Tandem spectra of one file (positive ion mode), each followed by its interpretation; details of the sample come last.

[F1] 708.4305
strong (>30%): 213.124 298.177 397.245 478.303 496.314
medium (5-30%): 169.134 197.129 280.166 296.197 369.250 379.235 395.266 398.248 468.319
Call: Likely CC(C)C(NC(=O)C(NC(=O)C1CCCN1C(=O)C(N)C(C)O)C(C)C)C(=O)NC(C(=O)N1CCCC1C(=O)N1CCCC1C(=O)O)C(C)C or a close isomer (C34H57N7O9, [M+H]+). Class: Polypeptides. (p = 0.80). tR 2.6 min.
Candidates for C34H57N7O9 [M+H]+, with the chance of each: CC(C)C(NC(=O)C(NC(=O)C1CCCN1C(=O)C(N)C(C)O)C(C)C)C(=O)NC(C(=O)N1CCCC1C(=O)N1CCCC1C(=O)O)C(C)C (0.80); not listed (0.20)

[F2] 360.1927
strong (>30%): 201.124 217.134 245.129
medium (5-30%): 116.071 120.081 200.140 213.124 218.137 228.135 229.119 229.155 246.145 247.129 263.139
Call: Probably not a sample metabolite as such: calcium adduct ion, CaC15H32N2O5+. (p = 0.52). tR 2.5 min.

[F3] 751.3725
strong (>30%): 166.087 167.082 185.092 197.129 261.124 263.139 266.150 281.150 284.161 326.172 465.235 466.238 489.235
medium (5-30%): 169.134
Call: Low-mass fragments fit 169.134 C9H17N2O+, 167.082 C8H11N2O2+. Tentative formulas, best first: C31H55N6O15+ (100% of fragment height). tR 3.3 min.

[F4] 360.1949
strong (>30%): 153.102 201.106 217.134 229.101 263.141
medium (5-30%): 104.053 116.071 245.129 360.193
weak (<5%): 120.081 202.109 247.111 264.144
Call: Likely formula C16H29N3O4S ([M+H]+, ion C16H30N3O4S+). (p = 0.86). tR 2.3 min.

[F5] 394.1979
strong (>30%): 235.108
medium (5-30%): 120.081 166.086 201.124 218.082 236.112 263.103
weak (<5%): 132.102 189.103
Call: Likely formula C19H27N3O6 ([M+H]+, ion C19H28N3O6+). (p = 1.00). tR 3.1 min.
Candidates for C19H27N3O6 [M+H]+, with the chance of each: Asp-Phe-Leu, CC(C)CC(NC(=O)C(Cc1ccccc1)NC(=O)C(N)CC(=O)O)C(=O)O (0.11); Asp-Phe-Ile, CCC(C)C(NC(=O)C(Cc1ccccc1)NC(=O)C(N)CC(=O)O)C(=O)O (0.08); not listed (0.81)

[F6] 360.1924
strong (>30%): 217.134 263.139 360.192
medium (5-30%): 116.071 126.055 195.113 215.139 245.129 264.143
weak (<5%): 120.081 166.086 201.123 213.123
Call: [M+H]+ of C19H25N3O4; a weak lead is Pro-Pro-Phe, O=C(O)C(Cc1ccccc1)NC(=O)C1CCCN1C(=O)C1CCCN1 or something close to it. Class: Polypeptides. (p = 0.56). tR 2.3 min.
Candidates for C19H25N3O4 [M+H]+, with the chance of each: Pro-Pro-Phe, O=C(O)C(Cc1ccccc1)NC(=O)C1CCCN1C(=O)C1CCCN1 (0.56); Pro-Phe-Pro, O=C(NC(Cc1ccccc1)C(=O)N1CCCC1C(=O)O)C1CCCN1 (0.09); not listed (0.35)

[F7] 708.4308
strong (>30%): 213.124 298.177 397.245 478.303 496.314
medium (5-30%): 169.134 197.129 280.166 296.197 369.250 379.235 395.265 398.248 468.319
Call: Likely CC(C)C(NC(=O)C(NC(=O)C1CCCN1C(=O)C(N)C(C)O)C(C)C)C(=O)NC(C(=O)N1CCCC1C(=O)N1CCCC1C(=O)O)C(C)C or a close isomer (C34H57N7O9, [M+H]+). (p = 0.80). tR 2.9 min.
Candidates for C34H57N7O9 [M+H]+, with the chance of each: CC(C)C(NC(=O)C(NC(=O)C1CCCN1C(=O)C(N)C(C)O)C(C)C)C(=O)NC(C(=O)N1CCCC1C(=O)N1CCCC1C(=O)O)C(C)C (0.80); not listed (0.20)

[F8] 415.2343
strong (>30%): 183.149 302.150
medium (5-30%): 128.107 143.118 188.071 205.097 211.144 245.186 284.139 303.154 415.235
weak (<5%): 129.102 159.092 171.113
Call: [M+H]+ of C22H30N4O4; a weak lead is CCC(C)C(N)C(=O)N1CCCC1C(=O)NC(Cc1c[nH]c2ccccc12)C(=O)O or something close to it. Class: Carboxylic acids and derivatives. (p = 0.52). tR 3.2 min.
Candidates for C22H30N4O4 [M+H]+, with the chance of each: CC(C)CC(N)C(=O)N1CCCC1C(=O)NC(Cc1c[nH]c2ccccc12)C(=O)O (0.11); CCC(C)C(N)C(=O)N1CCCC1C(=O)NC(Cc1c[nH]c2ccccc12)C(=O)O (0.06); not listed (0.83)

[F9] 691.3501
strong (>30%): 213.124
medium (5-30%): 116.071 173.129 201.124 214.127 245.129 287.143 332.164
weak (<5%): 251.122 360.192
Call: Best ion formula, uncertain: C33H51N6O8S+. Class: Polypeptides. (p = 0.89). tR 3.0 min.

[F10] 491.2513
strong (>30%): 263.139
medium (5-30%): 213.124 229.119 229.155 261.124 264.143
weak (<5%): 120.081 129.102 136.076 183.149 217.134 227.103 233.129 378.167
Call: [M+H]+ of C24H34N4O7; a weak lead is CCC(C)C(NC(=O)C(N)CC(=O)O)C(=O)N1CCCC1C(=O)NC(Cc1ccccc1)C(=O)O or something close to it. (p = 0.51). tR 2.9 min.

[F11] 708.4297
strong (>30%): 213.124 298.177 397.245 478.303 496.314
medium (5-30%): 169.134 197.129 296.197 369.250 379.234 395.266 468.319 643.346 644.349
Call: Likely CC(C)C(NC(=O)C(NC(=O)C1CCCN1C(=O)C(N)C(C)O)C(C)C)C(=O)NC(C(=O)N1CCCC1C(=O)N1CCCC1C(=O)O)C(C)C or a close isomer (C34H57N7O9, [M+H]+). Class: Polypeptides. (p = 0.79). tR 3.0 min.
Candidates for C34H57N7O9 [M+H]+, with the chance of each: CC(C)C(NC(=O)C(NC(=O)C1CCCN1C(=O)C(N)C(C)O)C(C)C)C(=O)NC(C(=O)N1CCCC1C(=O)N1CCCC1C(=O)O)C(C)C (0.79); not listed (0.21)

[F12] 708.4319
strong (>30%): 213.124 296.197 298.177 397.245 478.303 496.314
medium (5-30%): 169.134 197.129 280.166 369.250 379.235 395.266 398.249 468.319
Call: Likely CC(C)C(NC(=O)C(NC(=O)C1CCCN1C(=O)C(N)C(C)O)C(C)C)C(=O)NC(C(=O)N1CCCC1C(=O)N1CCCC1C(=O)O)C(C)C or a close isomer (C34H57N7O9, [M+H]+). Class: Polypeptides. (p = 0.80). tR 2.8 min.
Candidates for C34H57N7O9 [M+H]+, with the chance of each: CC(C)C(NC(=O)C(NC(=O)C1CCCN1C(=O)C(N)C(C)O)C(C)C)C(=O)NC(C(=O)N1CCCC1C(=O)N1CCCC1C(=O)O)C(C)C (0.80); not listed (0.20)

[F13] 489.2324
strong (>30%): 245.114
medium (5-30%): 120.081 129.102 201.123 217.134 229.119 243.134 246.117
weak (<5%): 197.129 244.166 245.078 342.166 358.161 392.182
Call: Unknown. tR 2.3 min.

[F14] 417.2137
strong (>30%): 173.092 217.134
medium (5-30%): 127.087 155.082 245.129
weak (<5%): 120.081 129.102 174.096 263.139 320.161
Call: [M+H]+ of C21H28N4O5; a weak lead is O=C(O)CNC(=O)C1CCCN1C(=O)C(Cc1ccccc1)NC(=O)C1CCCN1 or something close to it. (p = 0.53). tR 2.4 min.
Candidates for C21H28N4O5 [M+H]+, with the chance of each: O=C(O)CNC(=O)C1CCCN1C(=O)C(Cc1ccccc1)NC(=O)C1CCCN1 (0.53); not listed (0.47)

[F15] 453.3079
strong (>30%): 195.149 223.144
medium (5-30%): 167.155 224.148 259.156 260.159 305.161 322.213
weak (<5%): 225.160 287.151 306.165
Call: Best ion formula, uncertain: C23H41N4O5+. (p = 0.55). tR 3.5 min.

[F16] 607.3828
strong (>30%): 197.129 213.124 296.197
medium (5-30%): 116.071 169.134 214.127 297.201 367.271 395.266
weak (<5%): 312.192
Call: [M+H]+ of C30H50N6O7; a weak lead is CC(C)C(NC(=O)C1CCCN1)C(=O)NC(C(=O)NC(C(=O)N1CCCC1C(=O)N1CCCC1C(=O)O)C(C)C)C(C)C or something close to it. Class: Polypeptides. (p = 0.65). tR 2.5 min.
Candidates for C30H50N6O7 [M+H]+, with the chance of each: CC(C)C(NC(=O)C1CCCN1)C(=O)NC(C(=O)NC(C(=O)N1CCCC1C(=O)N1CCCC1C(=O)O)C(C)C)C(C)C (0.65); CC(C)C(N)C(=O)N1CCCC1C(=O)NC(C(=O)NC(C(=O)N1CCCC1C(=O)N1CCCC1C(=O)O)C(C)C)C(C)C (in silico) (0.04); not listed (0.31)

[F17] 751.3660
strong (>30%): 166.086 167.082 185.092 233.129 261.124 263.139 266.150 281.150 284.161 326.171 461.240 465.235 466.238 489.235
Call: [M+H]+ of C38H50N6O10; a weak lead is CC(C)C(NC(=O)C1CCCN1C(=O)C(N)Cc1ccc(O)cc1)C(=O)NC(CCC(=O)O)C(=O)N1CCCC1C(=O)NC(Cc1ccccc1)C(=O)O or something close to it. Class: Carboxylic acids and derivatives. (p = 0.51). tR 3.3 min.
Candidates for C38H50N6O10 [M+H]+, with the chance of each: CC(C)C(NC(=O)C1CCCN1C(=O)C(N)Cc1ccc(O)cc1)C(=O)NC(CCC(=O)O)C(=O)N1CCCC1C(=O)NC(Cc1ccccc1)C(=O)O (0.22); CC(C)C(NC(=O)C(N)Cc1ccc(O)cc1)C(=O)N1CCCC1C(=O)NC(CCC(=O)O)C(=O)N1CCCC1C(=O)NC(Cc1ccccc1)C(=O)O (0.05); not listed (0.73)

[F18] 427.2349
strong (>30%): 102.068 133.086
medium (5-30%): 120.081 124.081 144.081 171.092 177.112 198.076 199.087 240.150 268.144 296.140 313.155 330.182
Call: Likely formula C23H30N4O4 ([M+H]+, ion C23H31N4O4+). A better scan would help confirm this. (p = 0.88). tR 3.5 min.

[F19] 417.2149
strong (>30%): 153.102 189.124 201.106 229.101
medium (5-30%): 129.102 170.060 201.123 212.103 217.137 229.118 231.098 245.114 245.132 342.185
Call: Likely formula C18H32N4O5S ([M+H]+, ion C18H33N4O5S+). (p = 0.89). tR 2.1 min.

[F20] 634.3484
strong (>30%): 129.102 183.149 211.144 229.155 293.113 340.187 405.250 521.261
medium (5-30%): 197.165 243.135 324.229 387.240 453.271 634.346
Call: Likely formula C31H47N5O9 ([M+H]+, ion C31H48N5O9+). (p = 0.90). tR 2.9 min.

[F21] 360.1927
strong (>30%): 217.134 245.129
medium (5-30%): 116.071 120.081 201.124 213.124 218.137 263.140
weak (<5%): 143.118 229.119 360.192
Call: Likely Phe-Pro-Pro, NC(Cc1ccccc1)C(=O)N1CCCC1C(=O)N1CCCC1C(=O)O or a close isomer (C19H25N3O4, [M+H]+). Class: Polypeptides. (p = 0.73). tR 2.6 min.
Candidates for C19H25N3O4 [M+H]+, with the chance of each: Phe-Pro-Pro, NC(Cc1ccccc1)C(=O)N1CCCC1C(=O)N1CCCC1C(=O)O (0.73); Pro-Phe-Pro, O=C(NC(Cc1ccccc1)C(=O)N1CCCC1C(=O)O)C1CCCN1 (0.06); not listed (0.21)

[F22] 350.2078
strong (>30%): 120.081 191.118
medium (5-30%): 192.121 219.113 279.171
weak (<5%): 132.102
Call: [M+H]+ of C18H27N3O4; a weak lead is Ala-Phe-Leu, CC(C)CC(NC(=O)C(Cc1ccccc1)NC(=O)C(C)N)C(=O)O or something close to it. (p = 0.51). tR 3.1 min.
Candidates for C18H27N3O4 [M+H]+, with the chance of each: Ala-Phe-Leu, CC(C)CC(NC(=O)C(Cc1ccccc1)NC(=O)C(C)N)C(=O)O (0.11); Ala-Phe-Ile, CCC(C)C(NC(=O)C(Cc1ccccc1)NC(=O)C(C)N)C(=O)O (0.06); not listed (0.83)

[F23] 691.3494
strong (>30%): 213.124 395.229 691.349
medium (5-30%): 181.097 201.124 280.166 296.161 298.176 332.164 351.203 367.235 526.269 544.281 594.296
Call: Best ion formula, uncertain: C33H51N6O8S+. (p = 0.70). tR 3.4 min.

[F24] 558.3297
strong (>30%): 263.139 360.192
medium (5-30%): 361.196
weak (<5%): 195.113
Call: Likely CC(C)C(N)C(=O)NC(C(=O)N1CCCC1C(=O)N1CCCC1C(=O)NC(Cc1ccccc1)C(=O)O)C(C)C or a close isomer (C29H43N5O6, [M+H]+). Class: Polypeptides. (p = 0.78). tR 3.2 min.
Candidates for C29H43N5O6 [M+H]+, with the chance of each: CC(C)C(N)C(=O)NC(C(=O)N1CCCC1C(=O)N1CCCC1C(=O)NC(Cc1ccccc1)C(=O)O)C(C)C (0.78); not listed (0.22)

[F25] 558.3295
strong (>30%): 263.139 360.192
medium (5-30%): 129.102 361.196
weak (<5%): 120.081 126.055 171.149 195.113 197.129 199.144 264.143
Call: [M+H]+ of C29H43N5O6; a weak lead is CC(C)C(N)C(=O)NC(C(=O)N1CCCC1C(=O)N1CCCC1C(=O)NC(Cc1ccccc1)C(=O)O)C(C)C or something close to it. Class: Polypeptides. (p = 0.68). tR 3.3 min.
Candidates for C29H43N5O6 [M+H]+, with the chance of each: CC(C)C(N)C(=O)NC(C(=O)N1CCCC1C(=O)N1CCCC1C(=O)NC(Cc1ccccc1)C(=O)O)C(C)C (0.68); not listed (0.32)

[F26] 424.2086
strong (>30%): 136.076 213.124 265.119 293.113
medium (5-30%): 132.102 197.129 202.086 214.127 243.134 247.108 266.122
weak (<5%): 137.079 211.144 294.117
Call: [M+H]+ of C20H29N3O7; a weak lead is Tyr-Leu-Glu, CC(C)CC(NC(=O)C(N)Cc1ccc(O)cc1)C(=O)NC(CCC(=O)O)C(=O)O or something close to it. (p = 0.51). tR 2.5 min.

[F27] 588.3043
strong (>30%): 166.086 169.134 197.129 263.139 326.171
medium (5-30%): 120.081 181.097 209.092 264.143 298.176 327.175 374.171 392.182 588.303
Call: Likely CC(C)C(NC(=O)C1CCCN1)C(=O)NC(CCC(=O)O)C(=O)N1CCCC1C(=O)NC(Cc1ccccc1)C(=O)O or a close isomer (C29H41N5O8, [M+H]+). Class: Polypeptides. (p = 0.80). tR 2.9 min.
Candidates for C29H41N5O8 [M+H]+, with the chance of each: CC(C)C(NC(=O)C1CCCN1)C(=O)NC(CCC(=O)O)C(=O)N1CCCC1C(=O)NC(Cc1ccccc1)C(=O)O (0.80); not listed (0.20)

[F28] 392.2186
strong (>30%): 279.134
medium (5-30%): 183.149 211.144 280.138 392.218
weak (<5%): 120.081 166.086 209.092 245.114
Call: [M+H]+ of C20H29N3O5; a weak lead is Ile-Pro-Tyr, CCC(C)C(N)C(=O)N1CCCC1C(=O)NC(Cc1ccc(O)cc1)C(=O)O or something close to it. (p = 0.52). tR 2.1 min.
Candidates for C20H29N3O5 [M+H]+, with the chance of each: Ile-Pro-Tyr, CCC(C)C(N)C(=O)N1CCCC1C(=O)NC(Cc1ccc(O)cc1)C(=O)O (0.16); Leu-Pro-Tyr, CC(C)CC(N)C(=O)N1CCCC1C(=O)NC(Cc1ccc(O)cc1)C(=O)O (0.11); not listed (0.73)

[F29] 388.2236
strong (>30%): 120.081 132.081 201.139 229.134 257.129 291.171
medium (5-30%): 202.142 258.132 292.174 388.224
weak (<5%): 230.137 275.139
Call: Likely formula C21H29N3O4 ([M+H]+, ion C21H30N3O4+). Class: Carboxylic acids and derivatives. (p = 0.87). tR 3.4 min.

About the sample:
Source: Pseudomonas sp. GM74
Instrument: Q Exactive
This injection: medium: R2A; extract: methanol-water (1:1); material: culture supernatant; method: C18 reverse phase, positive mode, Q Exactive; strain: Pseudomonas sp. GM74
Dataset: Populus trees 153 microbial isolates
